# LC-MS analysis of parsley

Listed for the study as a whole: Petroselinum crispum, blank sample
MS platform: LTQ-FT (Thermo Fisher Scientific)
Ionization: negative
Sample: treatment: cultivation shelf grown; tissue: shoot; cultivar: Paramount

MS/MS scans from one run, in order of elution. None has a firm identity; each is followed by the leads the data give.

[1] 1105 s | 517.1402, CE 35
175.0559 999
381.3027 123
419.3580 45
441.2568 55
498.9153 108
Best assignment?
Tentative formulas, best first: C22H31O10P2-, score 0.51; C18H29O17-, score 0.29; C31H21N2O6-, score 0.16. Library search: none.

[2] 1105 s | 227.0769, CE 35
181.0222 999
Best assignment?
Best ion formula, uncertain: C7H15O8-. This scan alone may not settle the call. Some main peaks are unassigned, so the spectrum may be mixed.

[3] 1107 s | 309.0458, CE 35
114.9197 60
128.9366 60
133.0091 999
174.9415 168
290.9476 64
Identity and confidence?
Likely inorganic or metal-containing ion. This scan alone may not settle the call.

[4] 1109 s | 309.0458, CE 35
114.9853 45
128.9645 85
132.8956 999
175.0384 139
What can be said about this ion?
Likely inorganic or metal-containing ion.

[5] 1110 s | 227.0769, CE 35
181.0350 999 C5H9O7- (loss of C2H6O)
Which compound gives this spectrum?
Best ion formula, uncertain: C7H15O8-. This scan alone may not settle the call.

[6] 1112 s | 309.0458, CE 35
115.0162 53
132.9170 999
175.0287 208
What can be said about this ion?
Likely inorganic or metal-containing ion. This scan alone may not settle the call.

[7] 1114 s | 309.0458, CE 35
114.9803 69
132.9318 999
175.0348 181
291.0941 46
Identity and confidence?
Likely inorganic or metal-containing ion. This scan alone may not settle the call.

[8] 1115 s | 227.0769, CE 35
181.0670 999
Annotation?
Best ion formula, uncertain: C7H15O8-. This scan alone may not settle the call. Some main peaks are unassigned, so the spectrum may be mixed.

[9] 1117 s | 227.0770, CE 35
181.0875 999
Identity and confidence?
Best ion formula, uncertain: C7H15O8-. This scan alone may not settle the call. Some main peaks are unassigned, so the spectrum may be mixed.

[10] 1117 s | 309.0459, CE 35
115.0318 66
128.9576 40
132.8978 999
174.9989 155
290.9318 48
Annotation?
Likely inorganic or metal-containing ion.

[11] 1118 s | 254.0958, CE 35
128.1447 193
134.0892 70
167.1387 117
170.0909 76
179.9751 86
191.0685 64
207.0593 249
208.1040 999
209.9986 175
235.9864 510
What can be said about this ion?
Best ion formula, uncertain: C9H17O8-. What was isolated is the M+1 isotope of that ion.

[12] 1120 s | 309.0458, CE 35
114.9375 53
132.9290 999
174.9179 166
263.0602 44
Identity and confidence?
Likely inorganic or metal-containing ion.

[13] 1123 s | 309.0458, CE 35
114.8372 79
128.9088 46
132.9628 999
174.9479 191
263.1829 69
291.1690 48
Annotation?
Likely inorganic or metal-containing ion.

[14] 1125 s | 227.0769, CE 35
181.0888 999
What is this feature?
Composition C7H15O8-; not identified further. This ion alone may not settle the call. Some main peaks are unassigned, so the spectrum may be mixed.

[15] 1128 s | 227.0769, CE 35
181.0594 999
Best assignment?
Composition C7H15O8-; not identified further. This ion alone may not settle the call. Some main peaks are unassigned, so the spectrum may be mixed.
